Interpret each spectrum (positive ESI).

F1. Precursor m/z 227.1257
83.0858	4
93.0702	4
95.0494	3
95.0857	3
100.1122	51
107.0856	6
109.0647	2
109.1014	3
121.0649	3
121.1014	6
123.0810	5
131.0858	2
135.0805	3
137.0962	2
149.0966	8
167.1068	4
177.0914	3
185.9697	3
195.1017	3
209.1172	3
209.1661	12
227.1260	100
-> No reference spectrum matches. Formula: undetermined. Low-mass fragments fit 83.0858 C6H11+. Elutes at 7.3 min.

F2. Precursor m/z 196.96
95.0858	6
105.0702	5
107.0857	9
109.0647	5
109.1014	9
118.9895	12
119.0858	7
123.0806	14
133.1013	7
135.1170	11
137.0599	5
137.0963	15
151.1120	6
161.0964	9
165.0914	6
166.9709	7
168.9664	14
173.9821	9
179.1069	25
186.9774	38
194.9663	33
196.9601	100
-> Likely inorganic or metal-containing ion. A better scan would help confirm this. Estimated probability 0.78. Elutes at 7.3 min.

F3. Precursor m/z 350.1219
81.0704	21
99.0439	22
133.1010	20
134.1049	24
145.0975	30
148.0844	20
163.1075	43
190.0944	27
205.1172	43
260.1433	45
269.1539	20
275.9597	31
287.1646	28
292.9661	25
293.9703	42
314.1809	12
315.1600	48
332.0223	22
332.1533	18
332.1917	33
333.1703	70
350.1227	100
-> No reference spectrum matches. Formula: undetermined. Low-mass fragments fit 163.1075 C6H15N2O3+, 145.0975 C6H13N2O2+, 133.1010 C10H13+, 81.0704 C6H9+. Elutes at 7.3 min.

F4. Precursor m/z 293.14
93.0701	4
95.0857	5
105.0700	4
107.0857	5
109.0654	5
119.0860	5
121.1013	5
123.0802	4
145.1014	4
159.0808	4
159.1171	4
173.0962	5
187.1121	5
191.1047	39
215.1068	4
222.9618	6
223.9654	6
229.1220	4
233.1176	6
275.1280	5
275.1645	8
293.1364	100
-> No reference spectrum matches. Formula: undetermined. Low-mass fragments fit 159.1171 C12H15+, 145.1014 C11H13+, 121.1013 C9H13+, 119.0860 C9H11+, 109.0654 C7H9O+, 107.0857 C8H11+, 105.0700 C8H9+, 95.0857 C7H11+, 93.0701 C7H9+. Elutes at 7.4 min.

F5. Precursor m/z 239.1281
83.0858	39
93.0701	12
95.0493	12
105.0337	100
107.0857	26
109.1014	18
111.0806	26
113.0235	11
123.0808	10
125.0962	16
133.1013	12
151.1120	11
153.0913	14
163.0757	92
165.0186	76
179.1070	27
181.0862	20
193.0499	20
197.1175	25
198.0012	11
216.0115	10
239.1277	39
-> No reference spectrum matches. Formula: undetermined. Low-mass fragments fit 151.1120 C10H15O+, 133.1013 C10H13+, 125.0962 C8H13O+, 123.0808 C8H11O+, 113.0235 C5H5O3+, 111.0806 C7H11O+, 109.1014 C8H13+, 107.0857 C8H11+, 95.0493 C6H7O+, 93.0701 C7H9+, 83.0858 C6H11+. Elutes at 7.4 min.

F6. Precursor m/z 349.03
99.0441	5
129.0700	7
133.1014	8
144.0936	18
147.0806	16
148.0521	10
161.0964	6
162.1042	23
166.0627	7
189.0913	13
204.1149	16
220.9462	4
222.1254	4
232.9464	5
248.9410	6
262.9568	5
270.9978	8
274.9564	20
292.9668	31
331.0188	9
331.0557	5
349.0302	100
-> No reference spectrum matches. Formula: undetermined. Low-mass fragments fit 133.1014 C10H13+, 129.0700 C10H9+, 99.0441 C5H7O2+. Elutes at 7.3 min.

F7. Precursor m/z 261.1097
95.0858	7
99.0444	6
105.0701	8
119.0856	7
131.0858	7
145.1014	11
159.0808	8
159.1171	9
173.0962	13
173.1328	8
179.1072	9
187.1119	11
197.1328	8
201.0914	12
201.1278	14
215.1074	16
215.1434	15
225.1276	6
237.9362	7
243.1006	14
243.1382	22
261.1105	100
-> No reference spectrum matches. Formula: undetermined. Low-mass fragments fit 159.1171 C12H15+, 145.1014 C11H13+, 131.0858 C10H11+, 119.0856 C9H11+, 105.0701 C8H9+, 99.0444 C5H7O2+, 95.0858 C7H11+. Elutes at 7.4 min.

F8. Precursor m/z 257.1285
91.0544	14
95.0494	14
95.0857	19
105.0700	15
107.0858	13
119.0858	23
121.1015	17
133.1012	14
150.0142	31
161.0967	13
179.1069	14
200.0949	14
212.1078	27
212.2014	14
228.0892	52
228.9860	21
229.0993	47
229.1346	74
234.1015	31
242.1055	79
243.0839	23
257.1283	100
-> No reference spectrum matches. Formula: undetermined. Low-mass fragments fit 133.1012 C10H13+, 121.1015 C9H13+, 119.0858 C9H11+, 107.0858 C8H11+, 105.0700 C8H9+, 95.0857 C7H11+, 95.0494 C6H7O+, 91.0544 C7H7+. Possible markers: 91.0544 (benzyl or tropylium). Elutes at 7.3 min.

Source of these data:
Study organism: Pseudonitzschia
Mass spectrometer: Q-Exactive
Extract: unfiltered
Setting: coastal seawater site
Material: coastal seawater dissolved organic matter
Title: Pseudonitzschia Metabolomes
